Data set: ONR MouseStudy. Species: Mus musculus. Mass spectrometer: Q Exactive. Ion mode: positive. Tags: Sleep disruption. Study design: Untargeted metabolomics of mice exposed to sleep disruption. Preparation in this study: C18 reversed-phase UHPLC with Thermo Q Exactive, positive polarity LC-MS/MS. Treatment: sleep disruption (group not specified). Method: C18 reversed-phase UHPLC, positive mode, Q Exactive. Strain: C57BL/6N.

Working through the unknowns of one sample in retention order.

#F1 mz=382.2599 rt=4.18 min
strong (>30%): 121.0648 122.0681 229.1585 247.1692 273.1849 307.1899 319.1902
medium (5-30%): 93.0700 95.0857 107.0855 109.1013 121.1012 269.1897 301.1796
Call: By mass alone: 121.1012 C9H13+, 121.0648 C8H9O+, 109.1013 C8H13+, 107.0855 C8H11+, 95.0857 C7H11+, 93.0700 C7H9+. No confident formula. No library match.

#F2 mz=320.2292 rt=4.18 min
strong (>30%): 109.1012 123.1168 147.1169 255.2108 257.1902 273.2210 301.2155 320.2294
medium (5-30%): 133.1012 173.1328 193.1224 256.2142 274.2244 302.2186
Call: C20H31O3+; most likely C20H30O3 as [M+H]+. No structure assigned. What was isolated is the M+1 isotope of that ion. Confidence 0.71.

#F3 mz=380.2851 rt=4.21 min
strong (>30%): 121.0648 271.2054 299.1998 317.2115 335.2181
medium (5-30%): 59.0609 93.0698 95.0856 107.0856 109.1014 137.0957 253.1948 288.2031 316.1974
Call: By mass alone: 121.0648 C8H9O+, 109.1014 C8H13+, 107.0856 C8H11+, 95.0856 C7H11+, 93.0698 C7H9+, 59.0609 C2H7N2+. No confident formula. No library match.

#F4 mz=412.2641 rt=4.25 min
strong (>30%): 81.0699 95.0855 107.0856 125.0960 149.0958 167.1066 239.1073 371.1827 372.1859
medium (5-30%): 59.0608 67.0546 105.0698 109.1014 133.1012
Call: By mass alone: 133.1012 C10H13+, 109.1014 C8H13+, 107.0856 C8H11+, 105.0698 C8H9+, 95.0855 C7H11+, 81.0699 C6H9+, 67.0546 C5H7+, 59.0608 C2H7N2+. No confident formula. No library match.

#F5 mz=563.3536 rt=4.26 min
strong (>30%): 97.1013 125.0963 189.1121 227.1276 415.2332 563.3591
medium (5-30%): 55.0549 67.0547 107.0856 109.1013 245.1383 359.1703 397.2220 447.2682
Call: By mass alone: 125.0963 C8H13O+, 109.1013 C8H13+, 107.0856 C8H11+, 97.1013 C7H13+, 67.0547 C5H7+, 55.0549 C4H7+. Candidate ion formulas, none certain: C27H51N2O10+ (score 0.44, explains 92%); C30H52NaO8+ (score 0.09, explains 94%). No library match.

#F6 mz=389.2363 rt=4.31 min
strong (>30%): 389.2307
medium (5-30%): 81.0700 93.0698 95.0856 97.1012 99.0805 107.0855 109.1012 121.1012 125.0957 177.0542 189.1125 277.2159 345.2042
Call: By mass alone: 121.1012 C9H13+, 109.1012 C8H13+, 107.0855 C8H11+, 99.0805 C6H11O+, 97.1012 C7H13+, 95.0856 C7H11+, 93.0698 C7H9+, 81.0700 C6H9+. No confident formula. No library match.

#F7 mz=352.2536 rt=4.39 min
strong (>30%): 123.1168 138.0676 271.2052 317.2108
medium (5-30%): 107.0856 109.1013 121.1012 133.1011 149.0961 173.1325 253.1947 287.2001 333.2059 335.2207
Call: By mass alone: 149.0961 C10H13O+, 133.1011 C10H13+, 123.1168 C9H15+, 121.1012 C9H13+, 109.1013 C8H13+, 107.0856 C8H11+. No confident formula. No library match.

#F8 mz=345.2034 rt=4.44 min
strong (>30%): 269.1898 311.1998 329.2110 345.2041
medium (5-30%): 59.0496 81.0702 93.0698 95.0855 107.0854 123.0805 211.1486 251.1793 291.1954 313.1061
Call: C19H30NaO4+; most likely C19H30O4 as [M+Na]+. No structure assigned. Another ion of the same compound would help confirm this. Confidence 0.76.
Peaks:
m/z 345.2041 C19H30NaO4+ precursor
m/z 291.1954 C18H27O3+ loss of CH3NaO
m/z 269.1898 C19H25O+ loss of H5NaO3
m/z 251.1793 C19H23+ loss of H7NaO4
m/z 211.1486 C16H19+ loss of C3H11NaO4
m/z 123.0805 C8H11O+
m/z 107.0854 C8H11+
m/z 95.0855 C7H11+
m/z 93.0698 C7H9+
m/z 81.0702 C6H9+
m/z 59.0496 C3H7O+

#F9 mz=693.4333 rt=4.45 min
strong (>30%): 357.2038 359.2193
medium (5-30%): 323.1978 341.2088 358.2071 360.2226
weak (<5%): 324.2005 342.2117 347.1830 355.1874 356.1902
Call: Candidate ion formulas, none certain: C35H66O11P+ (score 0.27, explains 100%). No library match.

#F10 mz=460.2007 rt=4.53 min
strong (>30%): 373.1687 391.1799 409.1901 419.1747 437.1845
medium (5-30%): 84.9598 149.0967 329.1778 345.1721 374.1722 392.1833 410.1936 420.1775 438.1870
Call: By mass alone: 149.0967 C10H13O+. No confident formula. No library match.

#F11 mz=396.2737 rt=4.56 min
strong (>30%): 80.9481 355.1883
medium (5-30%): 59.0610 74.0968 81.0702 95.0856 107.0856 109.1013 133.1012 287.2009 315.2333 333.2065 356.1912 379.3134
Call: The ion is C22H38NO5+. This scan alone may not settle the call. Much of the strong signal is not assigned to this ion.

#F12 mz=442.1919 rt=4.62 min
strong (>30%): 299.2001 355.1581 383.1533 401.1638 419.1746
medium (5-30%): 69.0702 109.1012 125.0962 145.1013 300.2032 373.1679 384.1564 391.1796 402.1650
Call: By mass alone: 145.1013 C11H13+, 125.0962 C8H13O+, 109.1012 C8H13+, 69.0702 C5H9+. No confident formula. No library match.

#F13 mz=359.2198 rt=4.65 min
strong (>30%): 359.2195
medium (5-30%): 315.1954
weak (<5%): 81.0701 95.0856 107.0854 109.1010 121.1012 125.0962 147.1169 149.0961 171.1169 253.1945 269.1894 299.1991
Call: C20H32NaO4+; most likely C20H32O4 as [M+Na]+. No structure assigned. Another ion of the same compound would help confirm this. Confidence 0.92.
Peaks:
m/z 359.2195 C20H32NaO4+ precursor
m/z 299.1991 C18H28NaO2+ loss of C2H4O2
m/z 269.1894 C19H25O+ loss of CH7NaO3
m/z 253.1945 C19H25+ loss of CH7NaO4
m/z 171.1169 C13H15+ loss of C7H17NaO4
m/z 149.0961 C10H13O+
m/z 147.1169 C11H15+
m/z 125.0962 C8H13O+
m/z 121.1012 C9H13+
m/z 109.1010 C8H13+
m/z 107.0854 C8H11+
m/z 95.0856 C7H11+
m/z 81.0701 C6H9+

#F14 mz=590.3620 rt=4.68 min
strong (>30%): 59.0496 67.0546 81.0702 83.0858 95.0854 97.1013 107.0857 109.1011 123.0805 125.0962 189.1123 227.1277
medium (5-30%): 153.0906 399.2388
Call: By mass alone: 125.0962 C8H13O+, 123.0805 C8H11O+, 109.1011 C8H13+, 107.0857 C8H11+, 97.1013 C7H13+, 95.0854 C7H11+, 83.0858 C6H11+, 81.0702 C6H9+, 67.0546 C5H7+, 59.0496 C3H7O+. Candidate ion formulas, none certain: C32H52N3O5S+ (score 0.08, explains 96%). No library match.

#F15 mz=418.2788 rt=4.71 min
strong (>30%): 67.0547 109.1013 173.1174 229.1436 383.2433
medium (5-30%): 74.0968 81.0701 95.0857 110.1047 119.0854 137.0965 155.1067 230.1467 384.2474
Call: Tentative composition C21H40NO7+.
Peaks:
m/z 383.2433 C21H35O6+ loss of H2O + NH3
m/z 229.1436 C12H21O4+ loss of C9H19NO3
m/z 173.1174 C9H17O3+
m/z 155.1067 C9H15O2+
m/z 137.0965 C9H13O+
m/z 119.0854 C9H11+
m/z 109.1013 C8H13+
m/z 95.0857 C7H11+
m/z 81.0701 C6H9+
m/z 67.0547 C5H7+

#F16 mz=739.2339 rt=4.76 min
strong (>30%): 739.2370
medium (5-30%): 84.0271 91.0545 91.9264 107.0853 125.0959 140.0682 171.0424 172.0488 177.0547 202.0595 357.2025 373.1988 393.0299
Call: By mass alone: 107.0853 C8H11+, 91.0545 C7H7+. Often a marker: 91.0545 (benzyl or tropylium); isomers are possible. No confident formula. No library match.

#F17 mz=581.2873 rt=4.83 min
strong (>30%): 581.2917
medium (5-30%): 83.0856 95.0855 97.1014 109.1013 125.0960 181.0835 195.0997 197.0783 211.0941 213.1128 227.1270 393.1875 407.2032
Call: By mass alone: 109.1013 C8H13+, 97.1014 C7H13+, 95.0855 C7H11+, 83.0856 C6H11+. No confident formula. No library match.

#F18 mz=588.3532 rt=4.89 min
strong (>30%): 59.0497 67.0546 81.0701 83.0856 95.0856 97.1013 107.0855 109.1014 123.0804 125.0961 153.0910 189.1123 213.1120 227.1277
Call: Candidate ion formulas, none certain: C33H50NO8+ (score 0.79, explains 100%). Under C33H50NO8+: peaks explained: 227.1277 C12H19O4+, 213.1120 C11H17O4+, 189.1123 C9H17O4+, 153.0910 C9H13O2+, 125.0961 C8H13O+, 123.0804 C8H11O+, 109.1014 C8H13+, 107.0855 C8H11+, 97.1013 C7H13+, 95.0856 C7H11+, 83.0856 C6H11+, 81.0701 C6H9+, 67.0546 C5H7+, 59.0497 C3H7O+. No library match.

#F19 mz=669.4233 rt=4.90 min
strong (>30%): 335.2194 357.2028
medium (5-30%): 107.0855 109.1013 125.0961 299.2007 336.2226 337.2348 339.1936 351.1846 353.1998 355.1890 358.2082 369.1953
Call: By mass alone: 125.0961 C8H13O+, 109.1013 C8H13+, 107.0855 C8H11+. No confident formula. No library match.

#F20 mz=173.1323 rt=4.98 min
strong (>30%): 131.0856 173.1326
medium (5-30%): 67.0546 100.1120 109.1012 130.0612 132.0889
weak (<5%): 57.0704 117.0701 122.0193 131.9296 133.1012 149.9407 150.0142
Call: Tentative composition C13H17+. Confidence 0.85.
Peaks:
m/z 173.1326 C13H17+ precursor
m/z 131.0856 C10H11+ loss of C3H6
m/z 109.1012 C8H13+ loss of C5H4
m/z 67.0546 C5H7+ loss of C8H10

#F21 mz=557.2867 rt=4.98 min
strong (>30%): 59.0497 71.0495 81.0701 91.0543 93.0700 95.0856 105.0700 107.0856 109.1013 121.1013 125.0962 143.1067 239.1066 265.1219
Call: By mass alone: 143.1067 C8H15O2+, 125.0962 C8H13O+, 121.1013 C9H13+, 109.1013 C8H13+, 107.0856 C8H11+, 105.0700 C8H9+, 95.0856 C7H11+, 93.0700 C7H9+, 91.0543 C7H7+, 81.0701 C6H9+, 71.0495 C4H7O+, 59.0497 C3H7O+. Often a marker: 91.0543 (benzyl or tropylium); isomers are possible. Candidate ion formulas, none certain: C28H46O9P+ (score 0.31, explains 100%); C30H41N2O8+ (score 0.08, explains 100%). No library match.

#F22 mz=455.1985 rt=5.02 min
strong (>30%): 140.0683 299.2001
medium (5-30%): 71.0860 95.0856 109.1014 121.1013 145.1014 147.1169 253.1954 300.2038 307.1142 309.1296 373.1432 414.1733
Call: By mass alone: 147.1169 C11H15+, 145.1014 C11H13+, 121.1013 C9H13+, 109.1014 C8H13+, 95.0856 C7H11+, 71.0860 C5H11+. No confident formula. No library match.

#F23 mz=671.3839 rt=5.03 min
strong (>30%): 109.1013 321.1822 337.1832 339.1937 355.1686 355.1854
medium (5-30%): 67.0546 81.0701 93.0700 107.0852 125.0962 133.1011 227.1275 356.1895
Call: By mass alone: 133.1011 C10H13+, 125.0962 C8H13O+, 109.1013 C8H13+, 107.0852 C8H11+, 93.0700 C7H9+, 81.0701 C6H9+, 67.0546 C5H7+. No confident formula. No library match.

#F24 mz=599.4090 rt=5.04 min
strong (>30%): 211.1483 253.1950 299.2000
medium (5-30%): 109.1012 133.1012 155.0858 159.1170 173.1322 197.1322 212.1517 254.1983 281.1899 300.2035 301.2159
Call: Tentative composition C40H55O4+. Confidence 0.51.
Peaks:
m/z 301.2159 C20H29O2+
m/z 299.2000 C20H27O2+
m/z 281.1899 C20H25O+
m/z 253.1950 C19H25+
m/z 211.1483 C16H19+
m/z 197.1322 C15H17+
m/z 173.1322 C13H17+
m/z 159.1170 C12H15+
m/z 155.0858 C12H11+
m/z 133.1012 C10H13+
m/z 109.1012 C8H13+

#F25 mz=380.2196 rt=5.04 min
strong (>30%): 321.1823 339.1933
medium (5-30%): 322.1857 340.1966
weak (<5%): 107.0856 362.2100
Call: Candidate ion formulas, none certain: C17H35NO6P+ (score 0.47, explains 69%). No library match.

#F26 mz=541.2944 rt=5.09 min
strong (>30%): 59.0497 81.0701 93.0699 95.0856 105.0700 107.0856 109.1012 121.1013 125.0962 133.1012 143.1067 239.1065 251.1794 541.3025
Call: Candidate ion formulas, none certain: C35H41O5+ (score 0.52, explains 100%). Under C35H41O5+: fragment formulas: 251.1794 C19H23+, 239.1065 C16H15O2+, 143.1067 C8H15O2+, 133.1012 C10H13+, 125.0962 C8H13O+, 121.1013 C9H13+, 109.1012 C8H13+, 107.0856 C8H11+, 105.0700 C8H9+, 95.0856 C7H11+, 93.0699 C7H9+, 81.0701 C6H9+, 59.0497 C3H7O+. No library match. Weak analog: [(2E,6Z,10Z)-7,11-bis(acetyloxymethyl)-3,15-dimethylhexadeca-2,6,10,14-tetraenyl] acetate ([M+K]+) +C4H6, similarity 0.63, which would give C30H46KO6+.

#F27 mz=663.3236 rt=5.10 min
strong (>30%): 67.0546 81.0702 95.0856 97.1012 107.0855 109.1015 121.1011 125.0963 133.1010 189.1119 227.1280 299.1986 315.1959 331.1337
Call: By mass alone: 133.1010 C10H13+, 125.0963 C8H13O+, 121.1011 C9H13+, 109.1015 C8H13+, 107.0855 C8H11+, 97.1012 C7H13+, 95.0856 C7H11+, 81.0702 C6H9+, 67.0546 C5H7+. Candidate ion formulas, none certain: C31H51O15+ (score 0.42, explains 96%). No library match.

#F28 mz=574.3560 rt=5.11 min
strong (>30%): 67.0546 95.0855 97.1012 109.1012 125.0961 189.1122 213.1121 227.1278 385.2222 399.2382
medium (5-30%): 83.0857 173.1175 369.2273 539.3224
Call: By mass alone: 173.1175 C9H17O3+, 125.0961 C8H13O+, 109.1012 C8H13+, 97.1012 C7H13+, 95.0855 C7H11+, 83.0857 C6H11+, 67.0546 C5H7+. Candidate ion formulas, none certain: C29H52NO10+ (score 0.25, explains 100%). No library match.

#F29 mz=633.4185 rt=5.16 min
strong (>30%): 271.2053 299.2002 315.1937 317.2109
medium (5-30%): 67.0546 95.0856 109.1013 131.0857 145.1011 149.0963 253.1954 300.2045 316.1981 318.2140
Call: Possibly a dimer of the ion at 317.2109. By mass alone: 149.0963 C10H13O+, 145.1011 C11H13+, 131.0857 C10H11+, 109.1013 C8H13+, 95.0856 C7H11+, 67.0546 C5H7+. No confident formula. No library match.
